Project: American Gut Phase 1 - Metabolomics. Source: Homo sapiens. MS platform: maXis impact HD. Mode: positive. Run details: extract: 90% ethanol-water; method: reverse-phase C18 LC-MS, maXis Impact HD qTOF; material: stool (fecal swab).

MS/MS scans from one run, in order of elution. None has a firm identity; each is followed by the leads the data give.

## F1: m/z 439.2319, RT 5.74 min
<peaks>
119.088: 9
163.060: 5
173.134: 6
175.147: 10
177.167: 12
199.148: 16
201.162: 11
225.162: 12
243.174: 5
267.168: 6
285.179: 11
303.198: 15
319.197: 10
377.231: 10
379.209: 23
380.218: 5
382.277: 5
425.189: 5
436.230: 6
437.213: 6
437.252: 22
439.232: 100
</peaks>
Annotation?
Precursor loses C2H4O2 to 379.209. Best ion formula, uncertain: C21H36NaO8+. This scan alone may not settle the call.

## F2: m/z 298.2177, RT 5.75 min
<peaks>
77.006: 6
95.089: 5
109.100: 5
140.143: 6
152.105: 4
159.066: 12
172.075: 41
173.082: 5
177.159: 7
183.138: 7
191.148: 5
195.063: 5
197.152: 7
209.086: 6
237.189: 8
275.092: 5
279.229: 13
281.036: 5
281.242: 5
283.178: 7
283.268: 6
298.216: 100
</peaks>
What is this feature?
Ion formula C20H28NO+; adduct and structure open. This scan alone may not settle the call.

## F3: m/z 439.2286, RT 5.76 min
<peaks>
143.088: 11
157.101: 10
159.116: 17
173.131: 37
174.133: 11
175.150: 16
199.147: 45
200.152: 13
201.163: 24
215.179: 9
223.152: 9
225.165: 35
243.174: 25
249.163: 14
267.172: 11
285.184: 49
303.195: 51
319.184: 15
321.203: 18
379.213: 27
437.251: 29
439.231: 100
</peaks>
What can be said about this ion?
Best ion formula, uncertain: C21H36NaO8+. This scan alone may not settle the call. Confidence 0.74.

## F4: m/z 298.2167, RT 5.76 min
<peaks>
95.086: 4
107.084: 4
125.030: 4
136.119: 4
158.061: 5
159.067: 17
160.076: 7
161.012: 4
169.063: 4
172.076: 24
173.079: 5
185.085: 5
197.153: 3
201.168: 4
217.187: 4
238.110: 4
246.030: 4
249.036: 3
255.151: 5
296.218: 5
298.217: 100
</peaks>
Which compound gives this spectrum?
Ion C20H28NO+, likely [M+H]+ of C20H27NO; structure open.

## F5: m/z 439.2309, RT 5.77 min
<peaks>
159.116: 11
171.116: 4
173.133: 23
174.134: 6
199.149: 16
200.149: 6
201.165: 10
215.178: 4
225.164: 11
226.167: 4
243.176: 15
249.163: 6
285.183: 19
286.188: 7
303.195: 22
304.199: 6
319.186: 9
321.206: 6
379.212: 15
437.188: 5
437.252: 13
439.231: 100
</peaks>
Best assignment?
Best ion formula, uncertain: C21H36NaO8+. This scan alone may not settle the call. Confidence 0.75.

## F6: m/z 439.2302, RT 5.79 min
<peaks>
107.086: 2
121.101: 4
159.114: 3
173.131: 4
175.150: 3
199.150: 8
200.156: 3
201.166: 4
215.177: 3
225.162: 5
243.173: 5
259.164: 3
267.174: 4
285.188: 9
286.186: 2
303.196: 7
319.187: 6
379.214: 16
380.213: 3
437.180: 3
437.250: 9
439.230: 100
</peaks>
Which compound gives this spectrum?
Best ion formula, uncertain: C21H36NaO8+. This scan alone may not settle the call.

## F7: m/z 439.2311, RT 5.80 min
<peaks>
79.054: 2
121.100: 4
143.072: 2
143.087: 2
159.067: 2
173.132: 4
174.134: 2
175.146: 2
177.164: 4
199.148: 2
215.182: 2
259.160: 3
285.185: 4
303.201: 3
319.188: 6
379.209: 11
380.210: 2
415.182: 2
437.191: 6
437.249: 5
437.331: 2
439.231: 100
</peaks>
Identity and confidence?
Precursor loses C2H4O2 to 379.209. Best ion formula, uncertain: C21H36NaO8+. This scan alone may not settle the call. Confidence 0.69.

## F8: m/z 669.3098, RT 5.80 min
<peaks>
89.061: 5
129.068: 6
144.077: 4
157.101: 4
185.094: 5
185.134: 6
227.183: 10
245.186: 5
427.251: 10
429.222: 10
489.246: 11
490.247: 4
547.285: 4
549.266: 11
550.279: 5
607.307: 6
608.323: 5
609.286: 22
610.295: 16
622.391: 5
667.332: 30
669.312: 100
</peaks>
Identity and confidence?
Precursor loses C2H4O2 to 609.286, C6H12O6 to 489.246. Best ion formula, uncertain: C31H50NaO14+. Confidence 0.71.
